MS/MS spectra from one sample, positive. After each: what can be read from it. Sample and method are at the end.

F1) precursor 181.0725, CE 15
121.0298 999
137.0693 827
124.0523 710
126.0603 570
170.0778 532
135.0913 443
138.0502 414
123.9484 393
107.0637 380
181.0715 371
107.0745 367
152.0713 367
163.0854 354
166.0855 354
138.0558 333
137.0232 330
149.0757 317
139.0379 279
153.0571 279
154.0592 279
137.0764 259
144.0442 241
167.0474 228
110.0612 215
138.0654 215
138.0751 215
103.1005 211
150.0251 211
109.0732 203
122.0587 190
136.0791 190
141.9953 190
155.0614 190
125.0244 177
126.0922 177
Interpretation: Ion formula probably C7H9N4O2+. This scan alone may not settle the call. Much of the strong signal is not assigned to this ion. The spectrum may be mixed. tR 1.2 min.

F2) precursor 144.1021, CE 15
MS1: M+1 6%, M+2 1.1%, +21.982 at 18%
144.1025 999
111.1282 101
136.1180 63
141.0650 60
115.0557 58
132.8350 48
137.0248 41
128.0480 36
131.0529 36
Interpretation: Ion formula probably C7H14NO2+. tR 1.2 min.

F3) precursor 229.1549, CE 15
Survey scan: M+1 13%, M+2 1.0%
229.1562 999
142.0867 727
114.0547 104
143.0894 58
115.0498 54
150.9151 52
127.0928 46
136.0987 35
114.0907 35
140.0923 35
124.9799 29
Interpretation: Main product ions: 142.0867 C7H12NO2+, 115.0498 C4H7N2O2+, 114.0907 C6H12NO+, 114.0547 C5H8NO2+. Ion formula probably C11H21N2O3+. tR 1.4 min.

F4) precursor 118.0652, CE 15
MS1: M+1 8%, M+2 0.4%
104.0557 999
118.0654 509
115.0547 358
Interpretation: Ion formula C8H8N+; adduct and structure open. Possibly formed in the source. Much of the strong signal is not assigned to this ion. tR 2.0 min.

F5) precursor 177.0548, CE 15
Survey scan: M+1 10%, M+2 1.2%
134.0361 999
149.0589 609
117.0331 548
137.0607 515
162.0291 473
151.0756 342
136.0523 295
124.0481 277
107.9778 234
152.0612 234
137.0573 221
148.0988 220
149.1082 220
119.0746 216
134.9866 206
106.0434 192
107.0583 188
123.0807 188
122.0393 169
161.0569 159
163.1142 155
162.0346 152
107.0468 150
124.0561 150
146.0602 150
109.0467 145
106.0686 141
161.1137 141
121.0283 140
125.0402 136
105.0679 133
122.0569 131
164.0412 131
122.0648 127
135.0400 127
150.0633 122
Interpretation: Ion formula C10H9O3+; adduct and structure open. Much of the strong signal is not assigned to this ion. tR 2.2 min.

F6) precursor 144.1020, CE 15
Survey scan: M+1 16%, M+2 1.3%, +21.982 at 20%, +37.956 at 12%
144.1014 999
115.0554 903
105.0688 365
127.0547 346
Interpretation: Ion formula C7H14NO2+; adduct and structure open. Much of the strong signal is not assigned to this ion. tR 3.4 min.

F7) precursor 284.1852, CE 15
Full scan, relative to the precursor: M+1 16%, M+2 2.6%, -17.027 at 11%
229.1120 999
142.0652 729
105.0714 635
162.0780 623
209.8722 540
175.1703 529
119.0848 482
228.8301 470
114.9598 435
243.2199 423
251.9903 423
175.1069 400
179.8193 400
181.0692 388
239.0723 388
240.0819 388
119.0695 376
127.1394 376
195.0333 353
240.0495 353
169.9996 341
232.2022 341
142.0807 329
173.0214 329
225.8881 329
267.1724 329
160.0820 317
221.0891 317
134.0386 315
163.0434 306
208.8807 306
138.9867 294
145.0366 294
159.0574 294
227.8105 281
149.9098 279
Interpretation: Ion formula probably C15H26NO4+. This scan alone may not settle the call. Much of the strong signal is not assigned to this ion. tR 3.5 min.

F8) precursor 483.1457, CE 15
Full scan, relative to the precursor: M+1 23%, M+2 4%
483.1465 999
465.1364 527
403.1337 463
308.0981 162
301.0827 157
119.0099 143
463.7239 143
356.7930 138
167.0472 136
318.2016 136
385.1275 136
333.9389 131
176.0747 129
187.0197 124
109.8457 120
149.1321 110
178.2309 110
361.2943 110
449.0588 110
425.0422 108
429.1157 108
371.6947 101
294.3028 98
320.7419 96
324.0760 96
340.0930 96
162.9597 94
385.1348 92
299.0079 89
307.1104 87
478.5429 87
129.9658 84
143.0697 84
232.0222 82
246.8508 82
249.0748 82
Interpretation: Ion formula probably C20H28NaO12+. This scan alone may not settle the call. tR 4.0 min.

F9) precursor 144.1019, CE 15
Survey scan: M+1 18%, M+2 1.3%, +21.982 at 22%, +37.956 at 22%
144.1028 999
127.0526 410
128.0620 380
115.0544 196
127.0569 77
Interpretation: Ion formula probably C7H14NO2+. This scan alone may not settle the call. tR 4.0 min.

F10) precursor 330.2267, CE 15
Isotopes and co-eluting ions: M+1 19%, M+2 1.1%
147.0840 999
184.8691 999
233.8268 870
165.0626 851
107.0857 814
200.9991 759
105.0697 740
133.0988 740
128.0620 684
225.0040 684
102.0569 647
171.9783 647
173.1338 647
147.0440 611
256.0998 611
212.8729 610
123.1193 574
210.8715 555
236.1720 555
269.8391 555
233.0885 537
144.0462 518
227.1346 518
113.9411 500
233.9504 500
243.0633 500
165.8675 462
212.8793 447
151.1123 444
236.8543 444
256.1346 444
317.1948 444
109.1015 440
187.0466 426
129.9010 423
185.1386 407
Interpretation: Ion formula C17H32NO5+; adduct and structure open. This scan alone may not settle the call. Much of the strong signal is not assigned to this ion. tR 4.5 min.

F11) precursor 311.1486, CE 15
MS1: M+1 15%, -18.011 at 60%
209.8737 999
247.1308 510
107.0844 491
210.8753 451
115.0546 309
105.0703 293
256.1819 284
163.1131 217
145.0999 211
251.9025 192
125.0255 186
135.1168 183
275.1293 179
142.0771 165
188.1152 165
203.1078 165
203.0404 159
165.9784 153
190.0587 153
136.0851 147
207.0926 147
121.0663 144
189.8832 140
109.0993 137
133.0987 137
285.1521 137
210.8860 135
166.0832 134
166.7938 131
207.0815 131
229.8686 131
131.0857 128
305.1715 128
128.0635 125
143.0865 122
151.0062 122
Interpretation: Ion formula probably C16H23O6+. Much of the strong signal is not assigned to this ion. tR 4.6 min.

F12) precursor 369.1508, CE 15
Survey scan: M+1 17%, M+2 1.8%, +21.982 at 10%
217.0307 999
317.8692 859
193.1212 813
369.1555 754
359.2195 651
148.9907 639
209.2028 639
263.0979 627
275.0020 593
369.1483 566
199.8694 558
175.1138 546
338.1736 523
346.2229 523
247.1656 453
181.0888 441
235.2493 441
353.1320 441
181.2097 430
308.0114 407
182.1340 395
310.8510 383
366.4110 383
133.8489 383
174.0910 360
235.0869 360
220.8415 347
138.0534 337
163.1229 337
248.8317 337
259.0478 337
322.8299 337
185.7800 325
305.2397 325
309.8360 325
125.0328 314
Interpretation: Ion formula probably C16H26NaO8+. This scan alone may not settle the call. Much of the strong signal is not assigned to this ion. tR 4.8 min.

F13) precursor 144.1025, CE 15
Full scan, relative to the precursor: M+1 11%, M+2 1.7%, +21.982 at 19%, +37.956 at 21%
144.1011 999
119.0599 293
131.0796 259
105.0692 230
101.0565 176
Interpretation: Ion formula probably C7H14NO2+. This scan alone may not settle the call. tR 5.5 min.

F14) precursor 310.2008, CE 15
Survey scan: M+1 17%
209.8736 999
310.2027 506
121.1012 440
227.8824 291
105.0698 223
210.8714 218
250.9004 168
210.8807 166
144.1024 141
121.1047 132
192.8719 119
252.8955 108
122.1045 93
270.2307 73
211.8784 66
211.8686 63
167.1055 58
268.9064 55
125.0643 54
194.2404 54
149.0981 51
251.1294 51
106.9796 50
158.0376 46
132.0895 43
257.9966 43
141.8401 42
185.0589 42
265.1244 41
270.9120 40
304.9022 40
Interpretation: Assigned ions: 121.1012 C9H13+, 105.0698 C8H9+. Ion formula probably C17H28NO4+. Much of the strong signal is not assigned to this ion. tR 5.7 min.

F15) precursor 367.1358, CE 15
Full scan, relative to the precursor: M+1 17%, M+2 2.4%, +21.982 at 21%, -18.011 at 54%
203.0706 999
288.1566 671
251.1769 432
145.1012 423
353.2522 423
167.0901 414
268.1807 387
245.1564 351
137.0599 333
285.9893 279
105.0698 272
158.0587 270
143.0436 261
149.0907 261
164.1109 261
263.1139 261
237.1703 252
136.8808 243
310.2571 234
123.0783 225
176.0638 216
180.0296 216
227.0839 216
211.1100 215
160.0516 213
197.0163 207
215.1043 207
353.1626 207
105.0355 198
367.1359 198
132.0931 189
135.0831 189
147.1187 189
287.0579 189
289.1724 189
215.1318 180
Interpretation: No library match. No formula scored well. Fragments with one fitting formula: 145.1012 C11H13+, 105.0698 C8H9+. tR 6.5 min.

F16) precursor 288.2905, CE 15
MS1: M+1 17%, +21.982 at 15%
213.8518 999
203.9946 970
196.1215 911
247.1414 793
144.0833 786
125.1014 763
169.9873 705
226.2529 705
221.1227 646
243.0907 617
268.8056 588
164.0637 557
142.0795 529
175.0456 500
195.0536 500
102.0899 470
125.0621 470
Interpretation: Ion formula probably C17H38NO2+. This scan alone may not settle the call. Much of the strong signal is not assigned to this ion. tR 7.6 min.

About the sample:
Instrument: Waters SYNAPT G2-S
